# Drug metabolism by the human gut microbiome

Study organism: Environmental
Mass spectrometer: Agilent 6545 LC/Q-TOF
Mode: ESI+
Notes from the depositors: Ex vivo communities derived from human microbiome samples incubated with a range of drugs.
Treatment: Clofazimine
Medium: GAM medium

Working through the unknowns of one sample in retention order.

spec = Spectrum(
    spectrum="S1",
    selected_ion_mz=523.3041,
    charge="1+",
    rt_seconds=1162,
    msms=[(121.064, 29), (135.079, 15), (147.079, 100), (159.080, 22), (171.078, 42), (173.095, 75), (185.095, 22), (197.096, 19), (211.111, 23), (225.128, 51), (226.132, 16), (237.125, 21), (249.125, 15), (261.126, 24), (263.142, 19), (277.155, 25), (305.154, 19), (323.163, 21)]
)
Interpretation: [M+H-H2O]+ of C32H44O7; a weak lead is Ciclesonide, CC(C)C(=O)OCC(=O)C12OC(C3CCCCC3)OC1CC1C3CCC4=CC(=O)C=CC4(C)C3C(O)CC12C or something close to it. Likely class: Steroids and steroid derivatives. Confidence 0.63.

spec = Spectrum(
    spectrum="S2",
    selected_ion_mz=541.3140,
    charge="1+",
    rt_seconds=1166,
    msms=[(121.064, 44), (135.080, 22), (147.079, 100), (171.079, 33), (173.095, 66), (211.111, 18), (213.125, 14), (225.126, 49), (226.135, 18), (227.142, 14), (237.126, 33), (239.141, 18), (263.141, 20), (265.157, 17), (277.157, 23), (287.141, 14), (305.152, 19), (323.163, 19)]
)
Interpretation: [M+H]+ of C32H44O7; best candidate, uncertain: Ciclesonide, CC(C)C(=O)OCC(=O)C12OC(C3CCCCC3)OC1CC1C3CCC4=CC(=O)C=CC4(C)C3C(O)CC12C. Confidence 0.66.
Candidates, with the chance of each: 0.66 Ciclesonide, CC(C)C(=O)OCC(=O)C12OC(C3CCCCC3)OC1CC1C3CCC4=CC(=O)C=CC4(C)C3C(O)CC12C as [M+H]+; 0.07 CC(=O)C12OC(C3CCCCC3)OC1CC1C3CCC4=CC(=O)C(OC(=O)C(C)C)=CC4(C)C3C(O)CC12C as [M+H]+; 0.05 CCCCCCOC(=O)OCC(=O)C12OC(CCC)OC1CC1C3CC=C4CC(=O)C=CC4(C)C3C(O)CC12C as [M+H-H2O]+; 0.05 CC(C)C(=O)OCC(=O)C1C2CC3C4CCC5=CC(=O)C=C(OC(C6CCCCC6)O2)C5(C)C4C(O)CC31C as [M+H]+; 0.17 something else

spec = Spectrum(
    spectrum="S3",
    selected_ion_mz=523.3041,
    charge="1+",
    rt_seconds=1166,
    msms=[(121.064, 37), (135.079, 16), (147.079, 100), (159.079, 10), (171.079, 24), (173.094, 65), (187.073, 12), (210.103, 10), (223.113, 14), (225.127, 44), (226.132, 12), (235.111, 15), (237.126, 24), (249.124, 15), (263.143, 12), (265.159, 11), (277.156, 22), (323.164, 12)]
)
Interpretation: [M+H-H2O]+ of C32H44O7; a weak lead is Ciclesonide, CC(C)C(=O)OCC(=O)C12OC(C3CCCCC3)OC1CC1C3CCC4=CC(=O)C=CC4(C)C3C(O)CC12C or something close to it. Confidence 0.62.

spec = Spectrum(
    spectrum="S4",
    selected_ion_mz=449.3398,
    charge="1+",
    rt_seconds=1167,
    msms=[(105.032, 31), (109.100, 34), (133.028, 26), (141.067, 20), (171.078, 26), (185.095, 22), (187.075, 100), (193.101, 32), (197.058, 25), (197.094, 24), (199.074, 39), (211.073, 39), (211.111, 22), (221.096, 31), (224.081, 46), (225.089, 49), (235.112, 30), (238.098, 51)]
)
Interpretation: Ion formula probably C31H45O2+. Likely class: Prenol lipids. Confidence 0.88.
Candidates, with the chance of each: 0.30 CC(=CCC1=C(C)C(=O)c2ccccc2C1=O)CCC=C(C)CCCC(C)CCCC(C)C as [M+H]+; 0.04 CC1=C(C=CC(C)(O)CCCC(C)CCCC(C)CCCC(C)C)C(=O)c2ccccc2C1=O as [M+H-H2O]+; 0.66 something else

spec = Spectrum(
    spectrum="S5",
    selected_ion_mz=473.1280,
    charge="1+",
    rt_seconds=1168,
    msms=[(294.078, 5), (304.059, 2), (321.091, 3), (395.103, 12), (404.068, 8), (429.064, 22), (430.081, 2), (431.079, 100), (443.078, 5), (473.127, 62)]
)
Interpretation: C27H23Cl2N4+; most likely C27H22Cl2N4 as [M+H]+. No structure assigned.

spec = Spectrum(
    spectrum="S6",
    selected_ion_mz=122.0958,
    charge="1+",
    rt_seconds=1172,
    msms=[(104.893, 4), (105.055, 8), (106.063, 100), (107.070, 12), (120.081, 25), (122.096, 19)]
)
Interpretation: Ion formula probably C8H12N+. The call may need more than this one scan. Some main peaks are unassigned, so the spectrum may be mixed.

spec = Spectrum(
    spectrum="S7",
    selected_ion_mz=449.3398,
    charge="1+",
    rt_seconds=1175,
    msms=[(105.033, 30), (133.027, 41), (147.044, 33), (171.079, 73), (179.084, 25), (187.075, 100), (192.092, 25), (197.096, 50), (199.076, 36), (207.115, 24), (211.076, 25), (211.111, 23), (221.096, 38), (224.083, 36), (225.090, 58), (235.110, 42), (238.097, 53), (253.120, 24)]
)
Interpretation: C31H45O2+; most likely C31H44O2 as [M+H]+. No structure assigned. Likely class: Prenol lipids. Confidence 0.75.
Candidates, with the chance of each: 0.09 Phytonadione epoxide, (E,2S,3R)-, CC(=CCC12OC1(C)C(=O)c1ccccc1C2=O)CCCC(C)CCCC(C)CCCC(C)C as [M+H-H2O]+; 0.06 CC(C=CCC(C)CCCC(C)CCCC(C)C)=CC=C1C(=O)c2ccccc2C(=O)C1C as [M+H]+ (in silico); 0.03 C#CC(C)(CCCC(C)CCCC(C)CCCC(C)C)C1=C(C)C(=O)c2ccccc2C1=O as [M+H]+; 0.82 something else

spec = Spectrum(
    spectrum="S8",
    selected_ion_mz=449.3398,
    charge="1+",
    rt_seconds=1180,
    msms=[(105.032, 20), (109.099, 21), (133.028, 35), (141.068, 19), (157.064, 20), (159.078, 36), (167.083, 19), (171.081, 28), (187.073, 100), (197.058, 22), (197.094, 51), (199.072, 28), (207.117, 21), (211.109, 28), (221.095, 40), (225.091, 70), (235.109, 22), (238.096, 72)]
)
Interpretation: Ion formula C31H45O2+; adduct and structure open. A better scan would help confirm this.

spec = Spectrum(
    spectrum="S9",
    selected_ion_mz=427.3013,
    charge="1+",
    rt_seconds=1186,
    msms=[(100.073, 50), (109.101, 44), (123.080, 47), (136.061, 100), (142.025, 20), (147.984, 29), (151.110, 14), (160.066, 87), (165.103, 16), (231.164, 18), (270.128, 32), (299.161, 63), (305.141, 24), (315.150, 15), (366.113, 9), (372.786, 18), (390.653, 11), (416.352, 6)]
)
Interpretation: Low-mass fragments fit 123.080 C8H11O+, 109.101 C8H13+.

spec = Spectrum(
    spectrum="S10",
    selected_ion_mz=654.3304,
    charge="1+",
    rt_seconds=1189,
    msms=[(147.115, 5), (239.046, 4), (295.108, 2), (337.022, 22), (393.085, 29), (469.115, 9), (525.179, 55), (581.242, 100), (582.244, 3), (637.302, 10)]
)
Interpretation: [M+NH4]+ of C33H50O8P2, probably CC(C)(C)c1ccc(OP2(=O)OCC3(CO2)COP(=O)(Oc2ccc(C(C)(C)C)cc2C(C)(C)C)OC3)c(C(C)(C)C)c1. Confidence 0.72.
Candidates for C33H50O8P2 [M+NH4]+, with the chance of each: 0.72 CC(C)(C)c1ccc(OP2(=O)OCC3(CO2)COP(=O)(Oc2ccc(C(C)(C)C)cc2C(C)(C)C)OC3)c(C(C)(C)C)c1; 0.28 something else

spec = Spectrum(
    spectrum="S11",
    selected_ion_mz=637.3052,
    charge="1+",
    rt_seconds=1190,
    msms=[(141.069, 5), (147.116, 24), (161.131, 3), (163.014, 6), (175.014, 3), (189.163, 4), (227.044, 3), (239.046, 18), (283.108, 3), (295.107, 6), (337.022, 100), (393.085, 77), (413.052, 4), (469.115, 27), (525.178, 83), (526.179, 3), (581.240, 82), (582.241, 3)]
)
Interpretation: Ion formula probably C33H51O8P2+. Confidence 0.58.
Candidates for C33H50O8P2 [M+H]+, with the chance of each: 0.47 CC(C)(C)c1ccc(OP2(=O)OCC3(CO2)COP(=O)(Oc2ccc(C(C)(C)C)cc2C(C)(C)C)OC3)c(C(C)(C)C)c1; 0.53 something else

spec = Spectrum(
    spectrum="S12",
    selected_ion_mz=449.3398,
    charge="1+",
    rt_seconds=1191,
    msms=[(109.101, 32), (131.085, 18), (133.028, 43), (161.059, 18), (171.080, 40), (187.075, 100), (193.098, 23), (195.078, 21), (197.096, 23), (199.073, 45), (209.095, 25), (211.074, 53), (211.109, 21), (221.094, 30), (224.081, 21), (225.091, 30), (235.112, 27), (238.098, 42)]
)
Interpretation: C31H45O2+; most likely C31H44O2 as [M+H]+. No structure assigned. Likely class: Prenol lipids. Confidence 0.78.
Candidates, with the chance of each: 0.27 CC(=CCC1=C(C)C(=O)c2ccccc2C1=O)CCC=C(C)CCCC(C)CCCC(C)C as [M+H]+; 0.09 Phytonadione epoxide, (E,2S,3R)-, CC(=CCC12OC1(C)C(=O)c1ccccc1C2=O)CCCC(C)CCCC(C)CCCC(C)C as [M+H-H2O]+; 0.64 something else

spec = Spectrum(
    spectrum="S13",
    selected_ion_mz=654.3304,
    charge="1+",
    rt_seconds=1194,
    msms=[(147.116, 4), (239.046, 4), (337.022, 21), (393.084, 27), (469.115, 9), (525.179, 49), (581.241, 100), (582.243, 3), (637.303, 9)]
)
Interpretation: [M+NH4]+ of C33H50O8P2, probably CC(C)(C)c1ccc(OP2(=O)OCC3(CO2)COP(=O)(Oc2ccc(C(C)(C)C)cc2C(C)(C)C)OC3)c(C(C)(C)C)c1. Likely class: Organic phosphoric acids and derivatives. Confidence 0.72.
Candidates for C33H50O8P2 [M+NH4]+, with the chance of each: 0.72 CC(C)(C)c1ccc(OP2(=O)OCC3(CO2)COP(=O)(Oc2ccc(C(C)(C)C)cc2C(C)(C)C)OC3)c(C(C)(C)C)c1; 0.28 something else

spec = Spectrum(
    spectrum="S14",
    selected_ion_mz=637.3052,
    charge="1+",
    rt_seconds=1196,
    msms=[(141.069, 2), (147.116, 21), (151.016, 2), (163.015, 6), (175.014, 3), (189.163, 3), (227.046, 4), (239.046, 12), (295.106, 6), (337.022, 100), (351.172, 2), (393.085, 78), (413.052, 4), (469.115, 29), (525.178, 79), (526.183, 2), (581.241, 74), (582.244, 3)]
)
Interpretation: Losses from the precursor: C4H8 to 581.241. Ion formula probably C33H51O8P2+. Confidence 0.58.
Candidates for C33H50O8P2 [M+H]+, with the chance of each: 0.47 CC(C)(C)c1ccc(OP2(=O)OCC3(CO2)COP(=O)(Oc2ccc(C(C)(C)C)cc2C(C)(C)C)OC3)c(C(C)(C)C)c1; 0.53 something else

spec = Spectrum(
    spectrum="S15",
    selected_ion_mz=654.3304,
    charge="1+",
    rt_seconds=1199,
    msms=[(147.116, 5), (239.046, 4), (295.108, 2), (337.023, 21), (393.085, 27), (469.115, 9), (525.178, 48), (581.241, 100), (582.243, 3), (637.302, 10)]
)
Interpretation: [M+NH4]+ of C33H50O8P2; best candidate, uncertain: CC(C)(C)c1ccc(OP2(=O)OCC3(CO2)COP(=O)(Oc2ccc(C(C)(C)C)cc2C(C)(C)C)OC3)c(C(C)(C)C)c1. Likely class: Organic phosphoric acids and derivatives. Confidence 0.65.
Candidates for C33H50O8P2 [M+NH4]+, with the chance of each: 0.65 CC(C)(C)c1ccc(OP2(=O)OCC3(CO2)COP(=O)(Oc2ccc(C(C)(C)C)cc2C(C)(C)C)OC3)c(C(C)(C)C)c1; 0.35 something else

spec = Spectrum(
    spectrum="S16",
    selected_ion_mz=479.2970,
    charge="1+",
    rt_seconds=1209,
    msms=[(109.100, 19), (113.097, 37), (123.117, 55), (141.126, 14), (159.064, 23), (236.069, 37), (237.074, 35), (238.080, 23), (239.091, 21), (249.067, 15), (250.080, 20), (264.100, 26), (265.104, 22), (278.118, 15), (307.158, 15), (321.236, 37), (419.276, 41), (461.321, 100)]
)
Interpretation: Losses from the precursor: C2H4O2 to 419.276. Low-mass fragments fit 141.126 C9H17O+, 123.117 C9H15+.

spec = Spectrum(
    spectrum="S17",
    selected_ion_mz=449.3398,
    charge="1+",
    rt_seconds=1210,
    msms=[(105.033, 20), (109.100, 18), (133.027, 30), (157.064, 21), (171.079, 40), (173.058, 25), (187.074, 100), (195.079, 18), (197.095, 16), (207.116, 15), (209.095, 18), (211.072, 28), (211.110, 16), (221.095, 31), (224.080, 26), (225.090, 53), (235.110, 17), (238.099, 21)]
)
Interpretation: Ion formula probably C31H45O2+.

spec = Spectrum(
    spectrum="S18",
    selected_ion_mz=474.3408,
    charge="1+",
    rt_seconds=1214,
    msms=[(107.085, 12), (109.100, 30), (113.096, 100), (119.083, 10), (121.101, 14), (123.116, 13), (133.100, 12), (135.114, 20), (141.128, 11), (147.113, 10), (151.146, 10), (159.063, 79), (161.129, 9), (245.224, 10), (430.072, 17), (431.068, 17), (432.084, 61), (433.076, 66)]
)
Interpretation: Low-mass fragments fit 123.116 C9H15+, 121.101 C9H13+, 113.096 C7H13O+, 109.100 C8H13+.

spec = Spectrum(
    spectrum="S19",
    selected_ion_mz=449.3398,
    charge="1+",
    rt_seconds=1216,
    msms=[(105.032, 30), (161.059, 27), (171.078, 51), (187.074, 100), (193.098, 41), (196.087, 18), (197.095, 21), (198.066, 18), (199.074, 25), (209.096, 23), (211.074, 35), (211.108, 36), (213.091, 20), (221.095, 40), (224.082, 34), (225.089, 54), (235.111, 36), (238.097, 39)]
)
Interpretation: C31H45O2+; most likely C31H44O2 as [M+H]+. No structure assigned. Confidence 0.78.
Candidates, with the chance of each: 0.27 CC(=CCC1=C(C)C(=O)c2ccccc2C1=O)CCC=C(C)CCCC(C)CCCC(C)C as [M+H]+; 0.09 Phytonadione epoxide, (E,2S,3R)-, CC(=CCC12OC1(C)C(=O)c1ccccc1C2=O)CCCC(C)CCCC(C)CCCC(C)C as [M+H-H2O]+; 0.64 something else

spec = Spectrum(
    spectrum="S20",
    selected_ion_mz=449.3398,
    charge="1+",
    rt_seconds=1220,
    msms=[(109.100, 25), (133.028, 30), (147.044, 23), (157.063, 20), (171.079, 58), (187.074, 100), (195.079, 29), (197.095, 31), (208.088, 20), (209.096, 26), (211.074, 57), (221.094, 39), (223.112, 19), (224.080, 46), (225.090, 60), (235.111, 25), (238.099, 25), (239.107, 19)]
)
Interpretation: C31H45O2+; most likely C31H44O2 as [M+H]+. No structure assigned. Likely class: Prenol lipids. Confidence 0.79.
Candidates, with the chance of each: 0.27 CC(=CCC1=C(C)C(=O)c2ccccc2C1=O)CCC=C(C)CCCC(C)CCCC(C)C as [M+H]+; 0.09 Phytonadione epoxide, (E,2S,3R)-, CC(=CCC12OC1(C)C(=O)c1ccccc1C2=O)CCCC(C)CCCC(C)CCCC(C)C as [M+H-H2O]+; 0.64 something else

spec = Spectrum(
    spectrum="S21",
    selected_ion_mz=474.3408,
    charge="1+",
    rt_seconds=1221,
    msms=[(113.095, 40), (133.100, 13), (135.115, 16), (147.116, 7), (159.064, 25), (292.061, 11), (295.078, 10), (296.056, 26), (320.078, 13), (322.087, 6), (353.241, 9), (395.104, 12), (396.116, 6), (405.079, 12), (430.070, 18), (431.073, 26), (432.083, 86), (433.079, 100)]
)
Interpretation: Ion formula C25H48NO7+; adduct and structure open. A better scan would help confirm this. Some main peaks are unassigned, so the spectrum may be mixed.

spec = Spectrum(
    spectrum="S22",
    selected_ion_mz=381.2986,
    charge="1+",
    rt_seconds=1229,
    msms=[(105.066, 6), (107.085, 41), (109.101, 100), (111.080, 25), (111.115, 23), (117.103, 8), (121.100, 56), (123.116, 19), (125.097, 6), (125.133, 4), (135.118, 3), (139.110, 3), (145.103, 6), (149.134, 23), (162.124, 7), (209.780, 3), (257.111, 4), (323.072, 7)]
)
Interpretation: Low-mass fragments fit 111.080 C7H11O+, 109.101 C8H13+, 107.085 C8H11+, 105.066 C3H9N2O2+.

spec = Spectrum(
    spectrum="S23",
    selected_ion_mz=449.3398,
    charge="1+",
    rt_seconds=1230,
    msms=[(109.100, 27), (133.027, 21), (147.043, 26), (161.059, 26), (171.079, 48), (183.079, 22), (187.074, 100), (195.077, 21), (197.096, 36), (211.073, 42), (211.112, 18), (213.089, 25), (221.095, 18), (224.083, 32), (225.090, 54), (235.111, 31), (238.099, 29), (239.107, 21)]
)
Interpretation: C31H45O2+; most likely C31H44O2 as [M+H]+. No structure assigned. Likely class: Prenol lipids. A better scan would help confirm this. Confidence 0.71.
Candidates, with the chance of each: 0.07 Phytonadione epoxide, (E,2S,3R)-, CC(=CCC12OC1(C)C(=O)c1ccccc1C2=O)CCCC(C)CCCC(C)CCCC(C)C as [M+H-H2O]+; 0.05 CC(C=CCC(C)CCCC(C)CCCC(C)C)=CC=C1C(=O)c2ccccc2C(=O)C1C as [M+H]+ (in silico); 0.03 C#CC(C)(CCCC(C)CCCC(C)CCCC(C)C)C1=C(C)C(=O)c2ccccc2C1=O as [M+H]+; 0.85 something else

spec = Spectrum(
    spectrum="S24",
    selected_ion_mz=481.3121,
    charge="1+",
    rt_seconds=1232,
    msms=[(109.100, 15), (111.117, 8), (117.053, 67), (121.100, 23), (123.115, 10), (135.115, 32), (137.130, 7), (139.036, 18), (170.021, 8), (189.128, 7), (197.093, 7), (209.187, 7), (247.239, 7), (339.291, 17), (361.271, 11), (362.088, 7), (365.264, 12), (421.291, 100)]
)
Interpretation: Losses from the precursor: C2H4O2 to 421.291. C25H46NaO7+; most likely C25H46O7 as [M+Na]+. No structure assigned. A better scan would help confirm this. Confidence 0.92.
Candidates for C25H46O7 [M+Na]+, with the chance of each: 0.14 CCCCCCCCCCCCCCCC(CC(=O)OC(CO)COC(C)=O)OC(C)=O; 0.86 something else

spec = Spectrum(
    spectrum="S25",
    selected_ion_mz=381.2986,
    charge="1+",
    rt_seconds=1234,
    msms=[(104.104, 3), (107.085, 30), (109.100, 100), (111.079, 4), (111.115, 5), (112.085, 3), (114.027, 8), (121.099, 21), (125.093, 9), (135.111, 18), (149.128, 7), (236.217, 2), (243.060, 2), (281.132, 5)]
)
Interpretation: Low-mass fragments fit 149.128 C6H17N2O2+, 109.100 C8H13+, 107.085 C8H11+. Candidate ion formulas, none certain: C23H41O4+ (33% of fragment height).
